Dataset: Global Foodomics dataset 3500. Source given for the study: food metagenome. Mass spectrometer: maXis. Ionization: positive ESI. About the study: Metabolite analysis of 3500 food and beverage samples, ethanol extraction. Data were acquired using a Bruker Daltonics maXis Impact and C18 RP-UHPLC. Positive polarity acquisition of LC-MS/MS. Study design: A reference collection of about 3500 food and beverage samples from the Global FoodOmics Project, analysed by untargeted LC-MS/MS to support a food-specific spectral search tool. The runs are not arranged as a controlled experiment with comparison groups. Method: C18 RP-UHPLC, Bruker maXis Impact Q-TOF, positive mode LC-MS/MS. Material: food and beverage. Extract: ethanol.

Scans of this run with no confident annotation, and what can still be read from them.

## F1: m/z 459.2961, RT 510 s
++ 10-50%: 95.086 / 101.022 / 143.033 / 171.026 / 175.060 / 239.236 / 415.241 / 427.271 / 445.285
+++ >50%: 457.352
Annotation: Mass differences fit CH4O to 427.271. Low-mass fragments fit 95.086 C7H11+.

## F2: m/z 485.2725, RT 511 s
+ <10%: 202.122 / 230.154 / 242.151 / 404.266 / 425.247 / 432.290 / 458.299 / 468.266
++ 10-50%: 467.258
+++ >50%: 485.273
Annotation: Formula candidates: C24H38N4NaO5+ (score 0.11, explains 77%). Mass differences fit H2O to 467.258.

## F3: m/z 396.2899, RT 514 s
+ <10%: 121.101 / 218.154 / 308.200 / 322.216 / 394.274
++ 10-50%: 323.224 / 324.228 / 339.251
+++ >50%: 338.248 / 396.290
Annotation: C26H38NO2+; most likely C26H37NO2 as [M+H]+. No structure assigned.
Peak formulas, by exact mass: m/z 396.290 C26H38NO2+ precursor | m/z 338.248 C23H32NO+ | m/z 322.216 C22H28NO+ | m/z 308.200 C21H26NO+ | m/z 218.154 C14H20NO+ | m/z 121.101 C9H13+

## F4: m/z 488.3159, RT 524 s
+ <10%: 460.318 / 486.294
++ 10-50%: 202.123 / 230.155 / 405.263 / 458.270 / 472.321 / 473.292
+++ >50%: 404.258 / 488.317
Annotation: Formula candidates: C32H42NO3+ (score 0.85, explains 81%). The first would be C32H41NO3 as [M+H]+. Under C32H42NO3+: fragments: 460.318 C31H42NO2+, 458.270 C30H36NO3+, 404.258 C27H34NO2+, 230.155 C15H20NO+. Mass differences fit CO to 460.318.

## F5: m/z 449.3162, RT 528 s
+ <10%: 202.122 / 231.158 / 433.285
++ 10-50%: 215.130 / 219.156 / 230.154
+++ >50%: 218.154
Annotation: Ion formula probably C29H41N2O2+.
Peak formulas, by exact mass: m/z 433.285 C28H37N2O2+ | m/z 230.154 C15H20NO+ | m/z 218.154 C14H20NO+

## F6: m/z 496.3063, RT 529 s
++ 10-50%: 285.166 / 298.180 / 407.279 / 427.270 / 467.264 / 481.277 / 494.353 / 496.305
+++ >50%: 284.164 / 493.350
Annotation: Unknown.

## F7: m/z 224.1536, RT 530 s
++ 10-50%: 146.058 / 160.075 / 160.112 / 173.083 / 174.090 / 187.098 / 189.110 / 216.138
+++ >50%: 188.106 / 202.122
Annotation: No annotation.

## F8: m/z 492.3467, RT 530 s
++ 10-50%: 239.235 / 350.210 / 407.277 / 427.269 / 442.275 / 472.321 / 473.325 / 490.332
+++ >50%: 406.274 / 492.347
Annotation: Ion formula probably C32H46NO3+.

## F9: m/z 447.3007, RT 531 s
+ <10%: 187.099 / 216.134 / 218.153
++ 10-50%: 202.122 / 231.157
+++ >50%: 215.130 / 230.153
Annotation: C29H39N2O2+; most likely C29H38N2O2 as [M+H]+. No structure assigned.
Peak formulas, by exact mass: m/z 230.153 C15H20NO+

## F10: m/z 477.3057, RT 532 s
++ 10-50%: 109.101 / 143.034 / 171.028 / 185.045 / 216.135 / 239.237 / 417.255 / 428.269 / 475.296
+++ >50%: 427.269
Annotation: Low-mass fragments fit 109.101 C8H13+.

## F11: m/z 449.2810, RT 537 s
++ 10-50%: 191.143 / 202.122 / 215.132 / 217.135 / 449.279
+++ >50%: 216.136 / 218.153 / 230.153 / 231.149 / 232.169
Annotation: Unknown.

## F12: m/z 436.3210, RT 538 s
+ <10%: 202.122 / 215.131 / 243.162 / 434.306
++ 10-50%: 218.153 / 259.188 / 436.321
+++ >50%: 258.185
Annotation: Ion formula probably C29H42NO2+.
Peak formulas, by exact mass: m/z 436.321 C29H42NO2+ precursor | m/z 258.185 C17H24NO+ | m/z 218.153 C14H20NO+

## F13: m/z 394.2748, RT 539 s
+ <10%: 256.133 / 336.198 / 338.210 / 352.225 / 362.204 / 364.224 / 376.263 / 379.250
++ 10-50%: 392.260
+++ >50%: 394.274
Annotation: Formula candidates: C26H36NO2+ (score 0.84, explains 68%). The first would be C26H35NO2 as [M+H]+. Under C26H36NO2+: fragments: 376.263 C26H34NO+, 364.224 C24H30NO2+, 352.225 C23H30NO2+, 338.210 C22H28NO2+, 256.133 C16H18NO2+. Mass differences fit H2O to 376.263, C3H6 to 352.225, C4H8 to 338.210.

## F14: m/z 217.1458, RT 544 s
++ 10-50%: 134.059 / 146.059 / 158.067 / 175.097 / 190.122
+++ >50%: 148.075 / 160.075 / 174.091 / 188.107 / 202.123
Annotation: Not annotated.

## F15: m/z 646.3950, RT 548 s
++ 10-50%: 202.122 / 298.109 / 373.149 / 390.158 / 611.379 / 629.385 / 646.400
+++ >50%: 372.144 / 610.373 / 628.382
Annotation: Ion formula probably C36H56NO9+.
Peak formulas, by exact mass: m/z 628.382 C36H54NO8+ | m/z 610.373 C36H52NO7+ | m/z 372.144 C20H22NO6+ | m/z 298.109 C10H20NO9+

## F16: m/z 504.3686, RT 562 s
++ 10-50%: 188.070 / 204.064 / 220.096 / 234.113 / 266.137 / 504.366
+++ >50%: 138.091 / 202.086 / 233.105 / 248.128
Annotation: Formula candidates: C30H50NO5+ (score 0.57, explains 90%); C27H54NO5S+ (score 0.16, explains 96%). Under C30H50NO5+: fragments: 266.137 C14H20NO4+, 248.128 C14H18NO3+, 234.113 C13H16NO3+, 220.096 C12H14NO3+, 204.064 C11H10NO3+, 202.086 C12H12NO2+, 188.070 C11H10NO2+, 138.091 C8H12NO+.

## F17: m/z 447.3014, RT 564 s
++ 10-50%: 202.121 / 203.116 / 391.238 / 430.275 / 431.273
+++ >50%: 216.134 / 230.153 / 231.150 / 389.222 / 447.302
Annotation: Mass differences fit NH3 to 430.275, C4H8 to 391.238.

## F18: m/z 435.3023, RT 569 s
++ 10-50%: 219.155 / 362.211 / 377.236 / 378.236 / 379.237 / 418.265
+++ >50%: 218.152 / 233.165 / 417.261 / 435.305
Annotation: Possibly a dimer of the ion at 218.152. Formula candidates: C28H39N2O2+ (score 0.09, explains 70%). Mass differences fit C4H8 to 379.237.

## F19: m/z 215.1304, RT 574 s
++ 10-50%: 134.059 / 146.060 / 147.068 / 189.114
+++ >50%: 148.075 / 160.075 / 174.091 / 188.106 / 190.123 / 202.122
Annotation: Mass differences fit C5H8 to 147.068.

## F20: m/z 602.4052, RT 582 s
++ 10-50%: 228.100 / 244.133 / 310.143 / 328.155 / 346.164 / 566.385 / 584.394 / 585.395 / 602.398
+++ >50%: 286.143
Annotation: Formula candidates: C35H56NO7+ (score 0.87, explains 96%). Under C35H56NO7+: peaks explained: 584.394 C35H54NO6+, 566.385 C35H52NO5+, 346.164 C19H24NO5+, 328.155 C19H22NO4+, 310.143 C19H20NO3+, 286.143 C17H20NO3+, 244.133 C15H18NO2+, 228.100 C14H14NO2+. Mass differences fit H2O to 584.394, 2 H2O to 566.385.

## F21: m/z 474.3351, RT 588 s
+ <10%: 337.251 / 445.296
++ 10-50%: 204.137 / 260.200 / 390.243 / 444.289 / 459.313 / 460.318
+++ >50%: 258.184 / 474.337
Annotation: Ion formula probably C32H44NO2+.
Peak formulas, by exact mass: m/z 474.337 C32H44NO2+ precursor | m/z 460.318 C31H42NO2+ | m/z 444.289 C30H38NO2+ | m/z 390.243 C26H32NO2+ | m/z 337.251 C24H33O+ | m/z 260.200 C17H26NO+ | m/z 258.184 C17H24NO+ | m/z 204.137 C13H18NO+

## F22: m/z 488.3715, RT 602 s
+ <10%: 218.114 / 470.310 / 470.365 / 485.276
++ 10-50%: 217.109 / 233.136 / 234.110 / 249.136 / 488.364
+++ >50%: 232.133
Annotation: Ion formula probably C30H50NO4+.
Peak formulas, by exact mass: m/z 234.110 C13H16NO3+ | m/z 232.133 C14H18NO2+

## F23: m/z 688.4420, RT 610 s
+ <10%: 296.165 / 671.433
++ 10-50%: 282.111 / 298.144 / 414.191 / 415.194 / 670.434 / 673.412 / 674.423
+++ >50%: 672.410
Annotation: Formula candidates: C39H62NO9+ (score 0.71, explains 97%). The first would be C39H61NO9 as [M+H]+. Under C39H62NO9+: main product ions: 674.423 C38H60NO9+, 672.410 C38H58NO9+, 670.434 C39H60NO8+, 414.191 C23H28NO6+, 298.144 C18H20NO3+, 296.165 C19H22NO2+, 282.111 C17H16NO3+.

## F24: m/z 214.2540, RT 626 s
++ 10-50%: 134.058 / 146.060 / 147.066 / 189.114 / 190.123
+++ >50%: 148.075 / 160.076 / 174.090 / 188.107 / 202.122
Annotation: Ion formula probably C14H32N+. Much of the strong signal is not assigned to this ion.

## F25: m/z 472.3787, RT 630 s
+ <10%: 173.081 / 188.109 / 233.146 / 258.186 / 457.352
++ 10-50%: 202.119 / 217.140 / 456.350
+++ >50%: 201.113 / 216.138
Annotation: Ion formula probably C30H50NO3+.
Peak formulas, by exact mass: m/z 258.186 C17H24NO+ | m/z 216.138 C14H18NO+

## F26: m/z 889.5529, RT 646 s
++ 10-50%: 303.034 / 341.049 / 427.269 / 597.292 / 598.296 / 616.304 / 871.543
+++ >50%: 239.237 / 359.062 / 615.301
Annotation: Mass differences fit H2O to 871.543.

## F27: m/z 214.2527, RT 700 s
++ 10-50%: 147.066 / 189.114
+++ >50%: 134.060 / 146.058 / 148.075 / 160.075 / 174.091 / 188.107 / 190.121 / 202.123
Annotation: Ion formula probably C14H32N+. A better scan would help confirm this. Much of the strong signal is not assigned to this ion.

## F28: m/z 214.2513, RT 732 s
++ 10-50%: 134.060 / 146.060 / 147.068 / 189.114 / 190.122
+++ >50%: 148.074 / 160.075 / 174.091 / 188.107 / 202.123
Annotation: Ion formula probably C14H32N+. A better scan would help confirm this. Much of the strong signal is not assigned to this ion.
